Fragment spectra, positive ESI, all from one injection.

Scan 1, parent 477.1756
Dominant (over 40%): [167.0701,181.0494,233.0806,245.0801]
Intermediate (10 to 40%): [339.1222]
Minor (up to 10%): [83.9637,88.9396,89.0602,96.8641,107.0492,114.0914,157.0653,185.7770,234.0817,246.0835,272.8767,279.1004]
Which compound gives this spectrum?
Fragments with one fitting formula: 114.0914 C6H12NO+, 107.0492 C7H7O+. Eluted at 3.1 min.

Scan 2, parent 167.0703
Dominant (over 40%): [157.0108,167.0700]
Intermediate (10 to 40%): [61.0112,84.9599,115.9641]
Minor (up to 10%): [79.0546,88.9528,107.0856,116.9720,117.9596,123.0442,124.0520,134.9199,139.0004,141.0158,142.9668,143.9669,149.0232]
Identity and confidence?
Fragments with one fitting formula: 123.0442 C7H7O2+, 107.0856 C8H11+, 79.0546 C6H7+. Eluted at 3.2 min.

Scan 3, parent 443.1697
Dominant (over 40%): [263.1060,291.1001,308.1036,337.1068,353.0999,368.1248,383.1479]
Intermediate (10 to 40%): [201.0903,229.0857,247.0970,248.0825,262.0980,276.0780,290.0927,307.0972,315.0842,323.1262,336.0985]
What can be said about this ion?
No annotation. Eluted at 3.3 min.

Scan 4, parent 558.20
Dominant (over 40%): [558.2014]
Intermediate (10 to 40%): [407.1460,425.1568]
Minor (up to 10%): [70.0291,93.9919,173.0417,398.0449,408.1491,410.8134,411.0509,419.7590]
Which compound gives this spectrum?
Ion formula probably C27H34NaO11+. What was isolated is the M+1 isotope of that ion. Eluted at 3.3 min.

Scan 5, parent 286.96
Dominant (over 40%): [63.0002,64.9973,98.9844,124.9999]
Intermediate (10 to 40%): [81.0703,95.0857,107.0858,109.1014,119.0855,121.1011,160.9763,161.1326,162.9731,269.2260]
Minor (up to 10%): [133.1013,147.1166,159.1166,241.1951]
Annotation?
Fragments with one fitting formula: 81.0703 C6H9+. Eluted at 3.4 min.

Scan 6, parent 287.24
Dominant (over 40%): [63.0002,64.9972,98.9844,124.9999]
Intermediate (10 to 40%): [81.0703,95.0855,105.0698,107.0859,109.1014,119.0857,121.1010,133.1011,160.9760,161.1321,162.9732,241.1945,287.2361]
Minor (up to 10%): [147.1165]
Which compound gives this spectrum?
Fragments with one fitting formula: 81.0703 C6H9+. Eluted at 3.4 min.

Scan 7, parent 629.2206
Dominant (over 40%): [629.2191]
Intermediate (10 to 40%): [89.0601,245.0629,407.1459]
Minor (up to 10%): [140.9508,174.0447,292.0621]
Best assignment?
Fragments with one fitting formula: 89.0601 C4H9O2+. Possible markers: 89.0601 (polyethylene glycol unit). Eluted at 3.5 min.

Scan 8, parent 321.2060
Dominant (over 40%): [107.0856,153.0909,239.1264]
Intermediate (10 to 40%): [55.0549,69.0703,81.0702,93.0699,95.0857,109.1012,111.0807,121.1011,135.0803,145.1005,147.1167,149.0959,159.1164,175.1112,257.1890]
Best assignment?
Fragments with one fitting formula: 135.0803 C9H11O+, 111.0807 C7H11O+, 109.1012 C8H13+, 107.0856 C8H11+, 95.0857 C7H11+, 93.0699 C7H9+, 81.0702 C6H9+, 69.0703 C5H9+, 55.0549 C4H7+. Eluted at 3.5 min.

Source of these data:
Sample origin: Euphorbiaceae
MS platform: Q-Exactive Plus
Study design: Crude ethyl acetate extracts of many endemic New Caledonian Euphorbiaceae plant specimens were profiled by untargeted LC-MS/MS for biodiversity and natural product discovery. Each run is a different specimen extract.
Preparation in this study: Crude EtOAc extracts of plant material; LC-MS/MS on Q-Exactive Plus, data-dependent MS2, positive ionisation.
Setting: New Caledonia
Material: plant crude extract
Extract: ethyl acetate
Method: Q-Exactive Plus, ddMS2, positive mode
Dataset: New Caledonian Euphorbiaceae part2
